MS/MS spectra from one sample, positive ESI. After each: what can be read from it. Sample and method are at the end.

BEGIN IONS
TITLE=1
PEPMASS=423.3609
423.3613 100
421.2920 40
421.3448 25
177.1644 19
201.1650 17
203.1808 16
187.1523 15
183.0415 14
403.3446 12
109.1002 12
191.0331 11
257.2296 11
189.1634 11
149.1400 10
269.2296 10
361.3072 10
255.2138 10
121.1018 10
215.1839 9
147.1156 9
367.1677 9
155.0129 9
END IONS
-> Fragments with one fitting formula: 149.1400 C5H17N4O+. Retention time: 9.0 min.

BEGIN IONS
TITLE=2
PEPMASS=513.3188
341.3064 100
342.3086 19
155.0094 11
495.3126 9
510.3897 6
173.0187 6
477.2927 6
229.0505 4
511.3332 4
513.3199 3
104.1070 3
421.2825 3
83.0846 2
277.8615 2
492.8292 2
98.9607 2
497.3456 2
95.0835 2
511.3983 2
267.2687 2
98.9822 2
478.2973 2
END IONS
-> Composition C24H50O9P+; not identified further. A better scan would help confirm this. Retention time: 9.0 min.

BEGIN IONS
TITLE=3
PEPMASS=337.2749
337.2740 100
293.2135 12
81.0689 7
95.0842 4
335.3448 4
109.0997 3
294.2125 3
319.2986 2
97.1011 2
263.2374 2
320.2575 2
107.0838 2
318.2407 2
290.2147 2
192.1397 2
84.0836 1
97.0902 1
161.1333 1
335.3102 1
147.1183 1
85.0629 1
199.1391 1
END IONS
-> Best ion formula, uncertain: C21H37O3+. Retention time: 9.1 min.

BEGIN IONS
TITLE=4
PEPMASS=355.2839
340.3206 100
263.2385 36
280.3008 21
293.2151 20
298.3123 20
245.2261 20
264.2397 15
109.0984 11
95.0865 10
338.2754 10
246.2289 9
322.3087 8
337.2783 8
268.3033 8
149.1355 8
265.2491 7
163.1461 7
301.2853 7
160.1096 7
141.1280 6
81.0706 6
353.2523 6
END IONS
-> Composition C21H39O4+; not identified further. A better scan would help confirm this. Some main peaks are unassigned, so the spectrum may be mixed. Retention time: 9.0 min.

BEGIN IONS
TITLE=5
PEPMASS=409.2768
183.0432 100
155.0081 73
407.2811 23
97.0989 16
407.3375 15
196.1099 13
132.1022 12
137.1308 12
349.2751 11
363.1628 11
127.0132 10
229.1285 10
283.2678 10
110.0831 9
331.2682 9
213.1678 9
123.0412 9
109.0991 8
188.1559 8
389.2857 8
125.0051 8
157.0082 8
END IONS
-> Fragments with one fitting formula: 132.1022 C6H14NO2+. Retention time: 9.0 min.

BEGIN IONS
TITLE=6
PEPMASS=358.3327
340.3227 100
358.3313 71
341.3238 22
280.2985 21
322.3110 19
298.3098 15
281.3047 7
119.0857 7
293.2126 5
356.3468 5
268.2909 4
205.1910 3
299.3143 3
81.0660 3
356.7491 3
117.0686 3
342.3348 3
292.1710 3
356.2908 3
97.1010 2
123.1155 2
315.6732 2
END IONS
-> Best ion formula, uncertain: C21H44NO3+. Retention time: 9.0 min.

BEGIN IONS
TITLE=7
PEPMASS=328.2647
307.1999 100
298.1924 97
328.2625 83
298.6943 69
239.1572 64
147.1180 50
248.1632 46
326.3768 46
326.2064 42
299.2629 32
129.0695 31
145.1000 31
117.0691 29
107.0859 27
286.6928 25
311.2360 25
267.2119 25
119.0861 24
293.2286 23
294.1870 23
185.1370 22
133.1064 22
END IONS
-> Mass differences fit NH3 to 311.2360. Fragments with one fitting formula: 129.0695 C10H9+, 117.0691 C9H9+, 107.0859 C8H11+. Retention time: 8.9 min.

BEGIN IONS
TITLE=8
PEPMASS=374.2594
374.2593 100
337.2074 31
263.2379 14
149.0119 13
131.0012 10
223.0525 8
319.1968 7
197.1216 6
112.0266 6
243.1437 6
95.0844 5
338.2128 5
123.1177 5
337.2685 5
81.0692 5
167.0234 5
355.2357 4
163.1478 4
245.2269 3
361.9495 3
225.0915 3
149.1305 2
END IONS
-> Fragments with one fitting formula: 163.1478 C12H19+, 81.0692 C6H9+. Retention time: 9.1 min.

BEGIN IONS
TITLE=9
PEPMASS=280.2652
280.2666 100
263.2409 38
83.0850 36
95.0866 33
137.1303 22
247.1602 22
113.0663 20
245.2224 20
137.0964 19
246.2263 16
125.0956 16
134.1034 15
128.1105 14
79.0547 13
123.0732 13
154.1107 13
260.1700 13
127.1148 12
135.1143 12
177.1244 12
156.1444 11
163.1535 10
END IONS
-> Fragments with one fitting formula: 137.0964 C9H13O+, 79.0547 C6H7+. Retention time: 9.0 min.

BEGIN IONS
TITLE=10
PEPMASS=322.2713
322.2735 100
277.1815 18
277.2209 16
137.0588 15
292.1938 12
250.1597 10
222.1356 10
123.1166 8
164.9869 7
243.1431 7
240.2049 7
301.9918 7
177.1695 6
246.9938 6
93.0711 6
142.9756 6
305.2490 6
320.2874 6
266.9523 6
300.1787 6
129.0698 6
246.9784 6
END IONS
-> No confident match or formula. Retention time: 9.0 min.

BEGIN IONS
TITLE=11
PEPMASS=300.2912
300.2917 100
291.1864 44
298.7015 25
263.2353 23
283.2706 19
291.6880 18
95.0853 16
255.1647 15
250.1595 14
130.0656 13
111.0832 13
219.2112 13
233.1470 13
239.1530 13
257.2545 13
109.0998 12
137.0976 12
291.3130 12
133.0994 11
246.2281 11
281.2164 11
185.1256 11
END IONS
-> Fragments with one fitting formula: 95.0853 C7H11+. Retention time: 9.1 min.

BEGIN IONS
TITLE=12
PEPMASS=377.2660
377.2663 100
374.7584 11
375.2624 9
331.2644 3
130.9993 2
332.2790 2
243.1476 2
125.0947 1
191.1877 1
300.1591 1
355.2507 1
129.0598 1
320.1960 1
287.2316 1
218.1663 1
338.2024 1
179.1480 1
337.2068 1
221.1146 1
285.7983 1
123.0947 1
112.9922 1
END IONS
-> Best ion formula, uncertain: C21H38NaO4+. A better scan would help confirm this. Retention time: 9.1 min.

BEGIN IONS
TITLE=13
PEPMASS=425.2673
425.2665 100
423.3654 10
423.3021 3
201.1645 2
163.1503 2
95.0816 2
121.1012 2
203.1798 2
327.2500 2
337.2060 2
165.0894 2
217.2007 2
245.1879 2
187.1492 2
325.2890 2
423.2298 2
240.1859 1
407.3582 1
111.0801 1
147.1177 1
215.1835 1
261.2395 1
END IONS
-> Best ion formula, uncertain: C20H42O7P+. A better scan would help confirm this. Retention time: 9.1 min.

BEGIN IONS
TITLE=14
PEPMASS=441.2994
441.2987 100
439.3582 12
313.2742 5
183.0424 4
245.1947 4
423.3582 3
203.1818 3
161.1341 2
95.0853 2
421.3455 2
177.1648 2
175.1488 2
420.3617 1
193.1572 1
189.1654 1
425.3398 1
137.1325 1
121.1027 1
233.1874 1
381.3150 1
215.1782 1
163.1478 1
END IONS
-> Best ion formula, uncertain: C21H46O7P+. A better scan would help confirm this. Retention time: 9.0 min.

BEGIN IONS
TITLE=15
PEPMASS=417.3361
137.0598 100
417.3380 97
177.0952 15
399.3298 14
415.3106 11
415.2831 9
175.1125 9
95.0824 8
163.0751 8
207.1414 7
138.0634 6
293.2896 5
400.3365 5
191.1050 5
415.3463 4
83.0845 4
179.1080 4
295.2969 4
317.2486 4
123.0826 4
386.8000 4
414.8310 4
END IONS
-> Composition C27H45O3+; not identified further. A better scan would help confirm this. Retention time: 9.0 min.
Assigned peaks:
- 83.0845 = C6H11+
- 137.0598 = C8H9O2+
- 163.0751 = C10H11O2+
- 175.1125 = C12H15O+
- 417.3380 = precursor

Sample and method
Organism: Mus musculus
Instrument: maXis
Preparation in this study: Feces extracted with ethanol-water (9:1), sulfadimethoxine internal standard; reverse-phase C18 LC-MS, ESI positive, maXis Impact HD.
Genotype: Iga knockout
Health: no IgA
Treatment: normal chow diet
Time: 6 months
Material: feces
Method: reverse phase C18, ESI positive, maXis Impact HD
Antibiotics: none
Extract: ethanol-water (9:1)
Strain: C57Bl/6
Dataset: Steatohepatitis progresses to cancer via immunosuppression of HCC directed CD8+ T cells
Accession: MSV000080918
